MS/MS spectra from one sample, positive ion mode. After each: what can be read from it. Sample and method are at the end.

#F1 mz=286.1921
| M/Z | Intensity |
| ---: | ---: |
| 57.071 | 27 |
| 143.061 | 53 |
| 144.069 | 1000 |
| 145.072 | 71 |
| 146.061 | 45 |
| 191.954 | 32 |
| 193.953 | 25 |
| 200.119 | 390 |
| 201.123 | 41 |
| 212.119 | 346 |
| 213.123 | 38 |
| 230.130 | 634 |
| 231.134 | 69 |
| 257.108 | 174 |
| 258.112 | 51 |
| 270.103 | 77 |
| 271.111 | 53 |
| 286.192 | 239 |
Mass differences fit C4H8 to 230.130. Tentative formulas, best first: C17H24N3O+ 0.77. The first would be C17H23N3O as [M+H]+. Assuming C17H24N3O+: fragments: 230.130 C13H16N3O+, 212.119 C13H14N3+, 200.119 C12H14N3+, 146.061 C9H8NO+, 143.061 C9H7N2+. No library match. Elutes at 8.7 min.

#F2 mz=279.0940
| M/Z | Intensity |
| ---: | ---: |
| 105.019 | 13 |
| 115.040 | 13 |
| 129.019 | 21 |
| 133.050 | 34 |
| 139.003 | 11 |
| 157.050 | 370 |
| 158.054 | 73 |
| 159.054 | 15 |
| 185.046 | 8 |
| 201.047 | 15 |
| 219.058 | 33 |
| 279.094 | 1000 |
Tentative composition C18H16OP+. Elutes at 8.7 min.

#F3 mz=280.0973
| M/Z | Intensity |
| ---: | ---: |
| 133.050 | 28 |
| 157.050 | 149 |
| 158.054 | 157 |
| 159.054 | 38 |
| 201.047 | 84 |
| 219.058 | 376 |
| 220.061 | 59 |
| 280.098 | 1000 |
Tentative composition C18H16OP+. What was isolated is the M+1 isotope of that ion. Elutes at 8.5 min.

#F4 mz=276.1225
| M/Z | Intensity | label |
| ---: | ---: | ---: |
| 105.019 | 24 |  |
| 115.040 | 31 |  |
| 129.019 | 44 |  |
| 130.066 | 131 | C9H8N+ |
| 133.050 | 77 |  |
| 146.061 | 37 |  |
| 157.014 | 21 |  |
| 157.050 | 1000 |  |
| 158.053 | 47 |  |
| 276.122 | 189 | precursor |
Tentative composition C13H19NNaO4+. Estimated probability 0.63. Elutes at 8.8 min.

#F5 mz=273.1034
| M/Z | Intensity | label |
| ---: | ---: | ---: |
| 245.108 | 6 | C17H13N2+ loss of CO |
| 255.092 | 12 | C18H11N2+ loss of H2O |
| 258.080 | 7 | C17H10N2O+• |
| 273.103 | 1000 | precursor |
C18H13N2O+; most likely C18H12N2O as [M+H]+. No structure assigned. Estimated probability 0.89. Elutes at 8.6 min.
Chance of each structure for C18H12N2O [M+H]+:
  5,7-dihydroindolo[2,3-b]carbazol-6-ol, Oc1c2[nH]c3ccccc3c2cc2c1[nH]c1ccccc12, p=24%
  11,12-dihydroindolo[2,3-a]carbazol-5-ol, Oc1cc2c3ccccc3[nH]c2c2[nH]c3ccccc3c12, p=22%
  O=C1C2=C3Nc4ccccc4C3C=CN2c2ccccc21, p=14%
  3-(quinolin-8-ylmethylidene)-1H-indol-2-one, O=C1Nc2ccccc2C1=Cc1cccc2cccnc12, p=5%
  other, p=35%

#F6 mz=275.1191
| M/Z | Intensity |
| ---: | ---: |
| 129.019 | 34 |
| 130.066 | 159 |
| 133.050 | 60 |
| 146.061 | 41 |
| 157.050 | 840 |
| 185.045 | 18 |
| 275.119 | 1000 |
Small ions: 130.066 C9H8N+. No formula scored well. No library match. Elutes at 8.8 min.

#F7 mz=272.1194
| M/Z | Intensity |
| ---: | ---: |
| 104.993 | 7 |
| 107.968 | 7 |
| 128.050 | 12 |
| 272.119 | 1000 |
Ion formula C18H14N3+; adduct and structure open. A better scan would help confirm this. Elutes at 8.8 min.

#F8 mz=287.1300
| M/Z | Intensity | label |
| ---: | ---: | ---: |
| 143.061 | 78 | C9H7N2+ |
| 144.069 | 637 | C9H8N2+• |
| 145.072 | 45 |  |
| 193.953 | 20 |  |
| 200.119 | 46 |  |
| 212.119 | 46 |  |
| 226.135 | 21 |  |
| 230.130 | 73 |  |
| 257.108 | 37 |  |
| 258.112 | 14 |  |
| 270.103 | 47 | C18H12N3+ loss of NH3 |
| 271.111 | 24 |  |
| 287.130 | 1000 | precursor |
Tentative composition C18H15N4+. Estimated probability 0.64. Elutes at 8.8 min.

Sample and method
Species: Homo sapiens
MS platform: Q Exactive
Material: cultured cells
Title: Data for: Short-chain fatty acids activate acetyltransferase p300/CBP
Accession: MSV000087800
